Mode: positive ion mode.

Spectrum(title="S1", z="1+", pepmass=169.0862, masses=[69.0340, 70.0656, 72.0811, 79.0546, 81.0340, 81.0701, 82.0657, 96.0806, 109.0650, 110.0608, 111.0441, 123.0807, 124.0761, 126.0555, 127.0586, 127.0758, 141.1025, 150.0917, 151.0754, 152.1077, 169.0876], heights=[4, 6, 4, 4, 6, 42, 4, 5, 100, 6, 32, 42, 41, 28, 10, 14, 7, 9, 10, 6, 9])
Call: Likely formula C9H12O3 ([M+H]+, ion C9H13O3+). Retention 1.7 min.
Peak formulas, by exact mass: 81.0340: C5H5O+ (loss of C4H8O2); 81.0701: C6H9+ (loss of C3H4O3); 109.0650: C7H9O+ (loss of C2H4O2); 111.0441: C6H7O2+ (loss of C3H6O); 123.0807: C8H11O+ (loss of CH2O2); 127.0758: C7H11O2+ (loss of C2H2O); 151.0754: C9H11O2+ (loss of H2O); 169.0876: precursor

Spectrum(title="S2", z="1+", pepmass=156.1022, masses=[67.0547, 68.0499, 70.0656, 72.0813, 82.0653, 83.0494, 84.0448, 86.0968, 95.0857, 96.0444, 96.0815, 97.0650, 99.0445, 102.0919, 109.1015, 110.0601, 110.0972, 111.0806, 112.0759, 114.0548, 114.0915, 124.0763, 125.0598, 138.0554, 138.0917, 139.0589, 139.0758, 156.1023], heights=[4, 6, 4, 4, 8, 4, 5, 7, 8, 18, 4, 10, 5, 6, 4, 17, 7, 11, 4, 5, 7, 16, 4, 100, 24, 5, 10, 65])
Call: Likely formula C8H13NO2 ([M+H]+, ion C8H14NO2+). Retention 1.6 min.

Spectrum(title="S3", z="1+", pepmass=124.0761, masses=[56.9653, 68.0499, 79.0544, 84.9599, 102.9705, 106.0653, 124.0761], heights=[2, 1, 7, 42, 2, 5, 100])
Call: Likely formula C7H9NO ([M+H]+, ion C7H10NO+). Retention 1.6 min.

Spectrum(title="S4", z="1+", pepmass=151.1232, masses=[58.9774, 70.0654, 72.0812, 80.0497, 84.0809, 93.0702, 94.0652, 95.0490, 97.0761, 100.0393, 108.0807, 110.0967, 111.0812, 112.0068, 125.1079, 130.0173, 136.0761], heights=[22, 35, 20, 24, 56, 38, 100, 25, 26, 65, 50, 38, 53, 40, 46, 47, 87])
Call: Best ion formula, uncertain: C9H15N2+. Retention 1.6 min.
Peak formulas, by exact mass: 70.0654: C4H8N+ (loss of C5H7N); 72.0812: C4H10N+ (loss of C5H5N); 80.0497: C5H6N+ (loss of C4H9N); 84.0809: C5H10N+ (loss of C4H5N); 93.0702: C7H9+ (loss of C2H6N2); 94.0652: C6H8N+ (loss of C3H7N); 97.0761: C5H9N2+ (loss of C4H6); 108.0807: C7H10N+ (loss of C2H5N); 110.0967: C7H12N+ (loss of C2H3N); 125.1079: C7H13N2+ (loss of C2H2)

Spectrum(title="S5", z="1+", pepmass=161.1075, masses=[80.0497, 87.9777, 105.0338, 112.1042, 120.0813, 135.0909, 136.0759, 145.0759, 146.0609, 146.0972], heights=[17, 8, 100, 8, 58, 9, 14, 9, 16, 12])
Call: Best ion formula, uncertain: C10H13N2+. Some main peaks are unassigned, so the spectrum may be mixed. Retention 1.7 min.

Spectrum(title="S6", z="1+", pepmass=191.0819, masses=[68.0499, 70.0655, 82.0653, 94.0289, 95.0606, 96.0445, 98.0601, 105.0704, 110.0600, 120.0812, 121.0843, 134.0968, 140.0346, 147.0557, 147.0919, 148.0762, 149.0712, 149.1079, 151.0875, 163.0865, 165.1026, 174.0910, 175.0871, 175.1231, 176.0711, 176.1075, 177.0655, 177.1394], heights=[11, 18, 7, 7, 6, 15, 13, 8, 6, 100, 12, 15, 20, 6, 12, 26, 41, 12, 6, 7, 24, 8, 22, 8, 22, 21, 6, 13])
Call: Composition C10H11N2O2+; not identified further. Retention 1.6 min.
Ranked candidates: 0.21 Allobarbital, C=CCC1(CC=C)C(=O)NC(=O)NC1=O as [M+H-H2O]+; 0.05 O=C1Nc2cccc(O)c2C2(CC2)N1 as [M+H]+; 0.05 5-benzylhydantoin, O=C1NC(=O)C(Cc2ccccc2)N1 as [M+H]+; 0.69 not listed
Peak formulas, by exact mass: 68.0499: C4H6N+ (loss of C6H5NO2); 70.0655: C4H8N+ (loss of C6H3NO2); 82.0653: C5H8N+ (loss of C5H3NO2); 94.0289: C5H4NO+ (loss of C5H7NO); 95.0606: C5H7N2+ (loss of C5H4O2); 96.0445: C5H6NO+ (loss of C5H5NO); 98.0601: C5H8NO+ (loss of C5H3NO); 105.0704: C8H9+ (loss of C2H2N2O2); 110.0600: C6H8NO+ (loss of C4H3NO); 120.0812: C8H10N+ (loss of C2HNO2); 147.0557: C8H7N2O+ (loss of C2H4O); 147.0919: C9H11N2+ (loss of CO2); 148.0762: C9H10NO+ (loss of HNCO); 149.0712: C8H9N2O+ (loss of C2H2O); 163.0865: C9H11N2O+ (loss of CO); 177.0655: C9H9N2O2+ (loss of CH2)

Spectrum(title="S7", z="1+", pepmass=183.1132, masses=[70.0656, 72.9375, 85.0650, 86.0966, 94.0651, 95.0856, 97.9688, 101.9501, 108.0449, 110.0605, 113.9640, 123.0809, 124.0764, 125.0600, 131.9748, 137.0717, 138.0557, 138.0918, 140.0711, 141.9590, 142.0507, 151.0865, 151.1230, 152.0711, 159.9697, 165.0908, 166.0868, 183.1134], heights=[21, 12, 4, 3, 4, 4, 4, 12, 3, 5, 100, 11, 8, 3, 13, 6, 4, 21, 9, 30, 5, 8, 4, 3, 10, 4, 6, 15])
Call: Composition C9H15N2O2+; not identified further. This ion alone may not settle the call. Some main peaks are unassigned, so the spectrum may be mixed. Retention 1.7 min.

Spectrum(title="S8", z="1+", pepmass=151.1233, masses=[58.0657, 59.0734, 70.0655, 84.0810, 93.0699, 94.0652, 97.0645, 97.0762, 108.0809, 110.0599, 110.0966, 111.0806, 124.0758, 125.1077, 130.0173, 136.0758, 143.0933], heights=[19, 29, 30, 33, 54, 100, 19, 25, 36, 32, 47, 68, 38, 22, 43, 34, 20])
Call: Best ion formula, uncertain: C9H15N2+. Retention 1.6 min.
Peak formulas, by exact mass: 58.0657: C3H8N+ (loss of C6H7N); 70.0655: C4H8N+ (loss of C5H7N); 84.0810: C5H10N+ (loss of C4H5N); 93.0699: C7H9+ (loss of C2H6N2); 94.0652: C6H8N+ (loss of C3H7N); 97.0762: C5H9N2+ (loss of C4H6); 108.0809: C7H10N+ (loss of C2H5N); 110.0966: C7H12N+ (loss of C2H3N); 125.1077: C7H13N2+ (loss of C2H2)

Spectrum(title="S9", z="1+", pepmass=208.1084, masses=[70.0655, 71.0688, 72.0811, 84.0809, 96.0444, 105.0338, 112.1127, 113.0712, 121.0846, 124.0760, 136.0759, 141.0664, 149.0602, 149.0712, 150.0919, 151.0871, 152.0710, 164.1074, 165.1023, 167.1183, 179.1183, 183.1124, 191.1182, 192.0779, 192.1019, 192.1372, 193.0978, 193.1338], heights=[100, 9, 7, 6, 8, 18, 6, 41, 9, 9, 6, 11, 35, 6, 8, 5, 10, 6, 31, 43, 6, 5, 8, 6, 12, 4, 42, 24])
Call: Likely formula C10H13N3O2 ([M+H]+, ion C10H14N3O2+). This scan alone may not settle the call. Retention 1.6 min.
Peak formulas, by exact mass: 70.0655: C4H8N+ (loss of C6H6N2O2); 72.0811: C4H10N+ (loss of C6H4N2O2); 84.0809: C5H10N+ (loss of C5H4N2O2); 96.0444: C5H6NO+ (loss of C5H8N2O); 105.0338: C7H5O+ (loss of C3H9N3O); 112.1127: C7H14N+ (loss of C3N2O2); 113.0712: C5H9N2O+ (loss of C5H5NO); 124.0760: C7H10NO+ (loss of C3H4N2O); 136.0759: C8H10NO+ (loss of C2H4N2O); 141.0664: C6H9N2O2+ (loss of C4H5N); 149.0602: C9H9O2+ (loss of CH5N3); 149.0712: C8H9N2O+ (loss of C2H5NO); 150.0919: C9H12NO+ (loss of CH2N2O); 151.0871: C8H11N2O+ (loss of C2H3NO); 152.0710: C8H10NO2+ (loss of C2H4N2); 165.1023: C9H13N2O+ (loss of HNCO); 192.0779: C9H10N3O2+ (loss of CH4)

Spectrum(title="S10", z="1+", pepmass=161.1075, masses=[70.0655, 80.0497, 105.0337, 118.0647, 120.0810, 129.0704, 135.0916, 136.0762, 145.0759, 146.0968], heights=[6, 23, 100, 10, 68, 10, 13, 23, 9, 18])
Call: Best ion formula, uncertain: C10H13N2+. Retention 1.7 min.

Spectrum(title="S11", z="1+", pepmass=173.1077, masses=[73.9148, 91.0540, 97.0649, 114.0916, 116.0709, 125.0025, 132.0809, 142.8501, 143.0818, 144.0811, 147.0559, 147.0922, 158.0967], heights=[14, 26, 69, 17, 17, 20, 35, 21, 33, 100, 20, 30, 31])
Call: Composition C11H13N2+; not identified further. Retention 1.6 min.

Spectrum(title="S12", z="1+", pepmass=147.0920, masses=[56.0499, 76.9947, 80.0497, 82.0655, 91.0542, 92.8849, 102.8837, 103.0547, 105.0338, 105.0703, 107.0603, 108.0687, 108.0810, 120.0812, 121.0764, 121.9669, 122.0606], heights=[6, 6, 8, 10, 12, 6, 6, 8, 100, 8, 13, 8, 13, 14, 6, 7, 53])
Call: Best ion formula, uncertain: C9H11N2+. This scan alone may not settle the call. Some main peaks are unassigned, so the spectrum may be mixed. Retention 1.7 min.

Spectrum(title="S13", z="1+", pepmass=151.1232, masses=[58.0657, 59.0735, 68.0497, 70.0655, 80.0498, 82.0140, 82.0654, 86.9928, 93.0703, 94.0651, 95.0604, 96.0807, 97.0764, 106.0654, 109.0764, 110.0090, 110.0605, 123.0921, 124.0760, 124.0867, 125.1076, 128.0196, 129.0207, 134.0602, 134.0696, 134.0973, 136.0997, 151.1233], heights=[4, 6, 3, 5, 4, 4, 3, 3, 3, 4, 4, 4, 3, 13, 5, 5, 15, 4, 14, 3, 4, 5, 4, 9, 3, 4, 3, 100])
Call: Best ion formula, uncertain: C9H15N2+. Retention 1.6 min.
Ranked candidates for C9H15N2 [M]+: 0.13 trimethyl(pyridin-2-ylmethyl)azanium, C[N+](C)(C)Cc1ccccn1; 0.87 not listed
Peak formulas, by exact mass: 58.0657: C3H8N+ (loss of C6H7N); 68.0497: C4H6N+ (loss of C5H9N); 70.0655: C4H8N+ (loss of C5H7N); 80.0498: C5H6N+ (loss of C4H9N); 82.0654: C5H8N+ (loss of C4H7N); 93.0703: C7H9+ (loss of C2H6N2); 94.0651: C6H8N+ (loss of C3H7N); 95.0604: C5H7N2+ (loss of C4H8); 96.0807: C6H10N+ (loss of C3H5N); 97.0764: C5H9N2+ (loss of C4H6); 106.0654: C7H8N+ (loss of C2H7N); 109.0764: C6H9N2+ (loss of C3H6); 123.0921: C7H11N2+ (loss of C2H4); 125.1076: C7H13N2+ (loss of C2H2); 134.0973: C9H12N+ (loss of NH3); 136.0997: C8H12N2+•; 151.1233: precursor

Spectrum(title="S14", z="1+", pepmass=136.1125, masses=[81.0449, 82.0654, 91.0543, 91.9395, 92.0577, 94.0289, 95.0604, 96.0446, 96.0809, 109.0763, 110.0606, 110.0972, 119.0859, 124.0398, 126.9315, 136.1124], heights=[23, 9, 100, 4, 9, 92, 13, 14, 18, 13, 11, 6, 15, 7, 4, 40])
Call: Composition C9H14N+; not identified further. Retention 1.6 min.

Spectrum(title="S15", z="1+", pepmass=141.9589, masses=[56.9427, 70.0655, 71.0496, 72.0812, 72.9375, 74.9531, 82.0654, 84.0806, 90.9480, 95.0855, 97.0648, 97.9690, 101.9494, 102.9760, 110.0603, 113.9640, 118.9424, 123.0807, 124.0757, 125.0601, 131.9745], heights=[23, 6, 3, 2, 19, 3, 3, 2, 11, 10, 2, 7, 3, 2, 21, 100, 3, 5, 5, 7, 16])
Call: Probably not a sample metabolite as such: iron adduct ion, FeC3H4NO2+. Retention 1.6 min.

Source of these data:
Organism or sample type: Homo sapiens
Acquired on: Q Exactive
Study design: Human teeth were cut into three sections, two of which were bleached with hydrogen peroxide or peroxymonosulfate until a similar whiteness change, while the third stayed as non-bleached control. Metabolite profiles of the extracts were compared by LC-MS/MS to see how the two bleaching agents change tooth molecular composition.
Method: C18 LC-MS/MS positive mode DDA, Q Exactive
Treatment: hydrogen peroxide bleaching
Material: tooth crown (enamel and dentin)
Dataset: phase 3 300 human teeth samples
MassIVE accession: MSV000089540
